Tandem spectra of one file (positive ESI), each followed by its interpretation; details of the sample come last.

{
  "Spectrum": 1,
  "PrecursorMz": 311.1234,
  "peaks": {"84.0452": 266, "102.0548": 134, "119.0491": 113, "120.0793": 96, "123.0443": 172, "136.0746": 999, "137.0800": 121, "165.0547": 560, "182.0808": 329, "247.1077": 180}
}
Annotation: [M+H]+ of C14H18N2O6; best candidate, uncertain: Glutamyltyrosine, NC(CCC(=O)NC(Cc1ccc(O)cc1)C(=O)O)C(=O)O. Likely class: Carboxylic acids and derivatives. (p = 0.68). Retention 77 s.
Annotated peaks: 102.0548 = C4H8NO2+ | 119.0491 = C8H7O+ | 120.0793 = C8H10N+ | 123.0443 = C7H7O2+ | 136.0746 = C8H10NO+ | 165.0547 = C9H9O3+ | 182.0808 = C9H12NO3+ | 247.1077 = C13H15N2O3+
Candidates for C14H18N2O6 [M+H]+, with the chance of each: Glutamyltyrosine, NC(CCC(=O)NC(Cc1ccc(O)cc1)C(=O)O)C(=O)O 68% | other 32%

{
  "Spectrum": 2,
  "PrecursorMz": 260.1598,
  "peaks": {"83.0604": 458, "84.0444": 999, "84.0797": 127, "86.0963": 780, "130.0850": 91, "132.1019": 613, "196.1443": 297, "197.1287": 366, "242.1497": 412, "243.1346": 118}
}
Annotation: Tentatively Gln-Leu, CC(C)CC(NC(=O)C(N)CCC(N)=O)C(=O)O or a related isomer (C11H21N3O4, [M+H]+). Likely class: Carboxylic acids and derivatives. (p = 0.54). Retention 99 s.
Annotated peaks: 83.0604 = C4H7N2+ | 84.0444 = C4H6NO+ | 84.0797 = C5H10N+ | 86.0963 = C5H12N+ | 130.0850 = C6H12NO2+ | 132.1019 = C6H14NO2+ | 196.1443 = C10H18N3O+ | 197.1287 = C10H17N2O2+ | 242.1497 = C11H20N3O3+
Candidates for C11H21N3O4 [M+H]+, with the chance of each: Gln-Leu, CC(C)CC(NC(=O)C(N)CCC(N)=O)C(=O)O 54% | Gln-Ile, CCC(C)C(NC(=O)C(N)CCC(N)=O)C(=O)O 5% | other 41%

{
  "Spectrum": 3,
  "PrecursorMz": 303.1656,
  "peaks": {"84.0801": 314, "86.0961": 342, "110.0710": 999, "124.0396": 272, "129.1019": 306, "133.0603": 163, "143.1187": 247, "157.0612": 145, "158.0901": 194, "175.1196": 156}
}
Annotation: Ion formula probably C12H23N4O5+. This spectrum alone may not be enough to confirm it. (p = 0.70). Retention 54 s.
Annotated peaks: 84.0801 = C5H10N+ | 86.0961 = C5H12N+ | 110.0710 = C5H8N3+ | 124.0396 = C6H6NO2+ | 129.1019 = C6H13N2O+ | 133.0603 = C4H9N2O3+
Candidates for C12H22N4O5 [M+H]+, with the chance of each: Gly-Val-Gln, CC(C)C(NC(=O)CN)C(=O)NC(CCC(N)=O)C(=O)O 21% | Val-Gly-Gln, CC(C)C(N)C(=O)NCC(=O)NC(CCC(N)=O)C(=O)O 3% | other 76%

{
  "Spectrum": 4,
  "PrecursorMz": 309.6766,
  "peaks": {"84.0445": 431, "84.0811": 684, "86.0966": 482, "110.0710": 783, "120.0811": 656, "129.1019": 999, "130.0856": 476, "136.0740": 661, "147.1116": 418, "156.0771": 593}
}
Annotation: Low-mass fragments fit 86.0966 C5H12N+, 84.0811 C5H10N+, 84.0445 C4H6NO+. No confident formula. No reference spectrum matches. Retention 193 s.

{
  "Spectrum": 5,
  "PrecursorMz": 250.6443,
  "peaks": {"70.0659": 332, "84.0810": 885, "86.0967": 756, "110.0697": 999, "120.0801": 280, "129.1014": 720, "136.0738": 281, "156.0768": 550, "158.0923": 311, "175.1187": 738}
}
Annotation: No confident formula. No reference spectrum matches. Retention 186 s.

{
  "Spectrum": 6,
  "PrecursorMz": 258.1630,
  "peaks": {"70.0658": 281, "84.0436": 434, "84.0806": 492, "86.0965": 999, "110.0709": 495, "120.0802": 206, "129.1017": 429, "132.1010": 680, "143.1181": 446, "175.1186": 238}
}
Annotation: Low-mass fragments fit 143.1181 C7H15N2O+, 86.0965 C5H12N+, 84.0806 C5H10N+, 84.0436 C4H6NO+, 70.0658 C4H8N+. No confident formula. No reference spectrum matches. Retention 195 s.

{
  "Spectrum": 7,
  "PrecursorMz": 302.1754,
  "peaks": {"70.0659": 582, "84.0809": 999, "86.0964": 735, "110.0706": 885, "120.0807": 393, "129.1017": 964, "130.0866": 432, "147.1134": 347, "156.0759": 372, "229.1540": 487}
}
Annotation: Low-mass fragments fit 130.0866 C6H12NO2+, 120.0807 C8H10N+, 86.0964 C5H12N+, 84.0809 C5H10N+. No confident formula. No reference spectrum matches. Retention 206 s.

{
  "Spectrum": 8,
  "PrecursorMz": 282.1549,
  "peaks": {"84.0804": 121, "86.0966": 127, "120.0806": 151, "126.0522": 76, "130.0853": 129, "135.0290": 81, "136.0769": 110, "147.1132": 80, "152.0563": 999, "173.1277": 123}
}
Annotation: Low-mass fragments fit 86.0966 C5H12N+, 84.0804 C5H10N+. No confident formula. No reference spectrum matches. Retention 66 s.

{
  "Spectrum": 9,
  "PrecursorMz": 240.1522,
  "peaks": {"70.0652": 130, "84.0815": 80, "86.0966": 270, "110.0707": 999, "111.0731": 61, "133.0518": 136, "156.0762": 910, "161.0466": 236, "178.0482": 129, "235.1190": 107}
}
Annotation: Low-mass fragments fit 86.0966 C5H12N+, 70.0652 C4H8N+. No confident formula. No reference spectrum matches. Retention 212 s.

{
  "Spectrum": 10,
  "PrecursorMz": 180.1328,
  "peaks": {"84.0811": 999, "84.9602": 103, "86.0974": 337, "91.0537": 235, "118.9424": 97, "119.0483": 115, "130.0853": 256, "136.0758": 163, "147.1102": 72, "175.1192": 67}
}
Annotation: No confident formula. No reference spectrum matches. Retention 49 s.

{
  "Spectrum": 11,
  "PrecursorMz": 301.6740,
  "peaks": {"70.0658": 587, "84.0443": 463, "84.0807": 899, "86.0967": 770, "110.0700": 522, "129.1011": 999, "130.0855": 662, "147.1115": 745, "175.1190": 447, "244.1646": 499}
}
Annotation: Low-mass fragments fit 86.0967 C5H12N+, 84.0807 C5H10N+, 84.0443 C4H6NO+, 70.0658 C4H8N+. No confident formula. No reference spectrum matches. Retention 184 s.

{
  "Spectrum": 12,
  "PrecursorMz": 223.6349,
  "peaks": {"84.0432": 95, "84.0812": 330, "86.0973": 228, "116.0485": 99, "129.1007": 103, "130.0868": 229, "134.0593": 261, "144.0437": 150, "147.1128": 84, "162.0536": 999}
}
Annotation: No confident formula. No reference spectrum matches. Retention 61 s.

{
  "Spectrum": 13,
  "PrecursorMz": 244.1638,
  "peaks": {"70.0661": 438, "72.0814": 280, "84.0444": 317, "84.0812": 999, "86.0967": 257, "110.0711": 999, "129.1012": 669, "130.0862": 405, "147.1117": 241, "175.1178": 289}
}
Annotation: Ion formula probably C11H22N3O3+. This spectrum alone may not be enough to confirm it. (p = 0.71). Retention 189 s.
Annotated peaks: 72.0814 = C4H10N+ | 84.0444 = C4H6NO+ | 84.0812 = C5H10N+ | 86.0967 = C5H12N+ | 110.0711 = C5H8N3+ | 129.1012 = C6H13N2O+ | 130.0862 = C6H12NO2+ | 147.1117 = C6H15N2O2+

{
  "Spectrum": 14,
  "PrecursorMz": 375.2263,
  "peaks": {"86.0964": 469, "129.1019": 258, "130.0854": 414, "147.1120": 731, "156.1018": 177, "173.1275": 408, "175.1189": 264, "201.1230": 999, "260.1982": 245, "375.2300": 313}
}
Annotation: Low-mass fragments fit 156.1018 C8H14NO2+, 147.1120 C6H15N2O2+, 86.0964 C5H12N+. Candidate ion formulas, none certain: C21H31N2O4+, score 0.49. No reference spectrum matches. Retention 42 s.

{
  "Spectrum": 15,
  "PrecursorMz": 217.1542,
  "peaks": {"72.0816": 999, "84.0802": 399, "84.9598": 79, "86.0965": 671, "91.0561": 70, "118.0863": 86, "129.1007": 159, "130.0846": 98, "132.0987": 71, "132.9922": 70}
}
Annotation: Ion formula probably C10H21N2O3+. This spectrum alone may not be enough to confirm it. (p = 0.79). Retention 69 s.
Annotated peaks: 84.0802 = C5H10N+ | 86.0965 = C5H12N+ | 118.0863 = C5H12NO2+ | 129.1007 = C6H13N2O+

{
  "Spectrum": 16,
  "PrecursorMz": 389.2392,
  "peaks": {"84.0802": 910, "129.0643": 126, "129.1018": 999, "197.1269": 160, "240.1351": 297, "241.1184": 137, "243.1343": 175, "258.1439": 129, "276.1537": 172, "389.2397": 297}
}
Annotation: C17H33N4O6+; most likely C17H32N4O6 as [M+H]+. No structure assigned. (p = 0.97). Retention 68 s.
Annotated peaks: 84.0802 = C5H10N+ | 129.0643 = C5H9N2O2+ | 129.1018 = C6H13N2O+ | 197.1269 = C10H17N2O2+ | 241.1184 = C11H17N2O4+ | 243.1343 = C11H19N2O4+ | 258.1439 = C11H20N3O4+ | 276.1537 = C11H22N3O5+ | 389.2397 = precursor
Candidates for C17H32N4O6 [M+H]+, with the chance of each: Lys-Glu-Ile, CCC(C)C(NC(=O)C(CCC(=O)O)NC(=O)C(N)CCCCN)C(=O)O 8% | Lys-Glu-Leu, CC(C)CC(NC(=O)C(CCC(=O)O)NC(=O)C(N)CCCCN)C(=O)O 8% | other 84%

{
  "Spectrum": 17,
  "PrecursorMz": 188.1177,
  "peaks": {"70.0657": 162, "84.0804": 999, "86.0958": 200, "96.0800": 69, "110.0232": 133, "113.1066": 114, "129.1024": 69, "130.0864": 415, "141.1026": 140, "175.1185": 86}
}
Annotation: Low-mass fragments fit 141.1026 C7H13N2O+, 96.0800 C6H10N+, 86.0958 C5H12N+, 84.0804 C5H10N+, 70.0657 C4H8N+. No confident formula. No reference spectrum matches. Retention 45 s.

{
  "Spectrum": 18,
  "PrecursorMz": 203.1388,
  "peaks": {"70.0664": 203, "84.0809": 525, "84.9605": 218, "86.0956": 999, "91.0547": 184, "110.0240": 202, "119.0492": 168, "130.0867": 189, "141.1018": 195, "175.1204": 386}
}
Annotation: C9H19N2O3+; most likely C9H18N2O3 as [M+H]+. No structure assigned. (p = 0.79). Retention 52 s.
Annotated peaks: 84.0809 = C5H10N+ | 86.0956 = C5H12N+ | 91.0547 = C7H7+ | 110.0240 = C5H4NO2+ | 130.0867 = C6H12NO2+ | 141.1018 = C7H13N2O+

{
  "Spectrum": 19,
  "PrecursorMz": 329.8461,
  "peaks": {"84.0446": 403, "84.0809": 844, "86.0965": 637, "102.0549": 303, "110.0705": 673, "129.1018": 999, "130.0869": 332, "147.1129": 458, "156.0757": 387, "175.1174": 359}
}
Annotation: Low-mass fragments fit 110.0705 C5H8N3+, 102.0549 C4H8NO2+, 86.0965 C5H12N+, 84.0809 C5H10N+, 84.0446 C4H6NO+. No confident formula. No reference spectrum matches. Retention 191 s.

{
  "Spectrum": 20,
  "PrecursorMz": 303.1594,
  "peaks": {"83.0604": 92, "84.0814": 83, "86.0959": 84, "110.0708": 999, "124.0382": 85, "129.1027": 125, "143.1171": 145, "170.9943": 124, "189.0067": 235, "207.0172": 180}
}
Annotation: Low-mass fragments fit 86.0959 C5H12N+, 84.0814 C5H10N+, 83.0604 C4H7N2+. No confident formula. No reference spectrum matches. Retention 56 s.

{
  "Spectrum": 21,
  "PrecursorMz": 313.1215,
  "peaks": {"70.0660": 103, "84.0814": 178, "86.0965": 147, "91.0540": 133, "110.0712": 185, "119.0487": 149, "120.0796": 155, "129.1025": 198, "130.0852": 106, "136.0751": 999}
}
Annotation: Tentatively Tyr-Met, CSCCC(NC(=O)C(N)Cc1ccc(O)cc1)C(=O)O or a related isomer (C14H20N2O4S, [M+H]+). Likely class: Carboxylic acids and derivatives. (p = 0.51). Retention 196 s.
Annotated peaks: 84.0814 = C5H10N+ | 86.0965 = C5H12N+ | 91.0540 = C7H7+ | 119.0487 = C8H7O+ | 120.0796 = C8H10N+ | 129.1025 = C6H13N2O+ | 130.0852 = C6H12NO2+ | 136.0751 = C8H10NO+
Candidates for C14H20N2O4S [M+H]+, with the chance of each: Tyr-Met, CSCCC(NC(=O)C(N)Cc1ccc(O)cc1)C(=O)O 51% | Methionyl-tyrosine, CSCCC(N)C(=O)NC(Cc1ccc(O)cc1)C(=O)O 7% | other 42%

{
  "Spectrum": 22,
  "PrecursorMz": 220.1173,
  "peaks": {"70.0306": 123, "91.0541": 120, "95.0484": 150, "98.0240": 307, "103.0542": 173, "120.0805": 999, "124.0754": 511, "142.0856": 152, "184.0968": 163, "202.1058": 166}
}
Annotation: [M+H]+ of C9H17NO5, probably pantothenic acid, CC(C)(CO)C(O)C(=O)NCCC(=O)O. (p = 0.87). Retention 166 s.
Annotated peaks: 91.0541 = C7H7+ | 95.0484 = C6H7O+ | 98.0240 = C4H4NO2+ | 103.0542 = C8H7+ | 120.0805 = C8H10N+ | 124.0754 = C7H10NO+ | 142.0856 = C7H12NO2+ | 184.0968 = C9H14NO3+ | 202.1058 = C9H16NO4+
Candidates for C9H17NO5 [M+H]+, with the chance of each: pantothenic acid, CC(C)(CO)C(O)C(=O)NCCC(=O)O 87% | other 13%

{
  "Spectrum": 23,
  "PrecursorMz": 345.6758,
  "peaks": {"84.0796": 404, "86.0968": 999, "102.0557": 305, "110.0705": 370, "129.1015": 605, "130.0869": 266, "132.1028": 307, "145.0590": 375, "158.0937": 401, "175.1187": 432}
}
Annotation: Low-mass fragments fit 110.0705 C5H8N3+, 86.0968 C5H12N+, 84.0796 C5H10N+. No confident formula. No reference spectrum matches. Retention 183 s.

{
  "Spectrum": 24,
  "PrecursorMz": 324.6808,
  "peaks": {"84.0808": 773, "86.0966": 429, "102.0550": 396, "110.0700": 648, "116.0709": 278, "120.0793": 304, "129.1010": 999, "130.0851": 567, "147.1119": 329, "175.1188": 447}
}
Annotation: Low-mass fragments fit 116.0709 C5H10NO2+, 110.0700 C5H8N3+, 102.0550 C4H8NO2+, 86.0966 C5H12N+, 84.0808 C5H10N+. No confident formula. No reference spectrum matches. Retention 188 s.

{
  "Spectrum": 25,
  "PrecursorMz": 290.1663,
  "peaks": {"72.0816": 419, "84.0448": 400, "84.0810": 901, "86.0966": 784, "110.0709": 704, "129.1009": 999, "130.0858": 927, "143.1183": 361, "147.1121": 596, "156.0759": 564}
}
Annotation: Low-mass fragments fit 147.1121 C6H15N2O2+, 86.0966 C5H12N+, 84.0810 C5H10N+, 84.0448 C4H6NO+. No confident formula. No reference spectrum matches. Retention 198 s.

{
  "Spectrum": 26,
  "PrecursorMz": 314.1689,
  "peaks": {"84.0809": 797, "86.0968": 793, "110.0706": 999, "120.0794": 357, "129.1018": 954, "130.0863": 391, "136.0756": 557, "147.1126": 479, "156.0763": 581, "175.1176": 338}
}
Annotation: Ion formula probably C14H24N3O5+. Another ion of the same compound would help confirm this. (p = 0.72). Retention 205 s.
Annotated peaks: 84.0809 = C5H10N+ | 86.0968 = C5H12N+ | 110.0706 = C5H8N3+ | 120.0794 = C8H10N+ | 129.1018 = C6H13N2O+ | 130.0863 = C6H12NO2+ | 136.0756 = C8H10NO+ | 147.1126 = C6H15N2O2+ | 156.0763 = C6H10N3O2+

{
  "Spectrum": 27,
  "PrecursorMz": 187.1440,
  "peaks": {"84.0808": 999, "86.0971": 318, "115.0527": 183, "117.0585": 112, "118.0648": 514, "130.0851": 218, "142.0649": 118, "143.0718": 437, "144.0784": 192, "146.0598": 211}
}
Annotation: Ion formula probably C9H19N2O2+. This spectrum alone may not be enough to confirm it. Some main peaks are unassigned, so the spectrum may be mixed. Retention 187 s.

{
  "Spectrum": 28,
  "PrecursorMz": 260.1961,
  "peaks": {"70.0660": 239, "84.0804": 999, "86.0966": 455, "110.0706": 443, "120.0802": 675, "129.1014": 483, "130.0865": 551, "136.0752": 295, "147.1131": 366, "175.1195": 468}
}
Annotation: C12H26N3O3+; most likely C12H25N3O3 as [M+H]+. No structure assigned. Likely class: Carboxylic acids and derivatives. (p = 0.85). Retention 186 s.
Annotated peaks: 84.0804 = C5H10N+ | 86.0966 = C5H12N+ | 110.0706 = C5H8N3+ | 120.0802 = C8H10N+ | 129.1014 = C6H13N2O+ | 130.0865 = C6H12NO2+ | 136.0752 = C8H10NO+ | 147.1131 = C6H15N2O2+

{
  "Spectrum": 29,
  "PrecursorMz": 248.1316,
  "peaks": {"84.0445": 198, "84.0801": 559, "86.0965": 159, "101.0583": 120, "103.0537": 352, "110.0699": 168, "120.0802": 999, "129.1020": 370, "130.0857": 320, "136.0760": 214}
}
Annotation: Ion formula probably C11H22NO3S+. This spectrum alone may not be enough to confirm it. (p = 0.71). Retention 45 s.
Annotated peaks: 84.0445 = C4H6NO+ | 84.0801 = C5H10N+ | 86.0965 = C5H12N+ | 101.0583 = C5H9O2+ | 103.0537 = C8H7+ | 120.0802 = C8H10N+ | 130.0857 = C6H12NO2+ | 136.0760 = C8H10NO+

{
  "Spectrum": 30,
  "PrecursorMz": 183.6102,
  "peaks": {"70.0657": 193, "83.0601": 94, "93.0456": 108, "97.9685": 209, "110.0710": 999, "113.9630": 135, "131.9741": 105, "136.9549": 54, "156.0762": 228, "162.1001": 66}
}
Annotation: No confident formula. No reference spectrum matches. Retention 176 s.

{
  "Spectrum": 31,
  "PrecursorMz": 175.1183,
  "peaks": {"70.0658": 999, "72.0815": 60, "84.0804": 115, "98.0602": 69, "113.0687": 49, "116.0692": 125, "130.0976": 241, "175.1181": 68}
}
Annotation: [M+H]+ of C6H14N4O2, probably Arginine, NC(N)=NCCCC(N)C(=O)O. (p = 0.84). Retention 20 s.
Annotated peaks: 70.0658 = C4H8N+ | 72.0815 = C4H10N+ | 84.0804 = C5H10N+ | 98.0602 = C5H8NO+ | 116.0692 = C5H10NO2+ (piece *CCCC(N)C(=O)O) | 130.0976 = C5H12N3O+ | 175.1181 = precursor
Candidates for C6H14N4O2 [M+H]+, with the chance of each: Arginine, NC(N)=NCCCC(N)C(=O)O 84% | other 16%

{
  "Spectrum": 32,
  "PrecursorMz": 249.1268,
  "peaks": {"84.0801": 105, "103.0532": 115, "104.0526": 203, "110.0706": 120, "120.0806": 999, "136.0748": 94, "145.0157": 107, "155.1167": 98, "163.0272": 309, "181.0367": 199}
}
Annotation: Low-mass fragments fit 103.0532 C8H7+, 84.0801 C5H10N+. No confident formula. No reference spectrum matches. Retention 151 s.

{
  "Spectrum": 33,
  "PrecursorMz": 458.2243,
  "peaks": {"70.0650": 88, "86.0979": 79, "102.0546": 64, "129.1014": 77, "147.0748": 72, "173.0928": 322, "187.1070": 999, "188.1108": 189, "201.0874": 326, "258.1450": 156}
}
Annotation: Low-mass fragments fit 147.0748 C5H11N2O3+, 102.0546 C4H8NO2+, 70.0650 C4H8N+. No confident formula. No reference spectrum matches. Retention 174 s.

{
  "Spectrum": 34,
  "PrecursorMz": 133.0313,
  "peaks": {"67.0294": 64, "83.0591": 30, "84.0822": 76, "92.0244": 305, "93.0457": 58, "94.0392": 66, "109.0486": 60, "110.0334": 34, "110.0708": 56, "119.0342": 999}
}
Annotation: Ion formula probably C5H9O2S+. Another ion of the same compound would help confirm this. Some main peaks are unassigned, so the spectrum may be mixed. Retention 26 s.

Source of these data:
Species: Rattus norvegicus
Mass spectrometer: impact
Sample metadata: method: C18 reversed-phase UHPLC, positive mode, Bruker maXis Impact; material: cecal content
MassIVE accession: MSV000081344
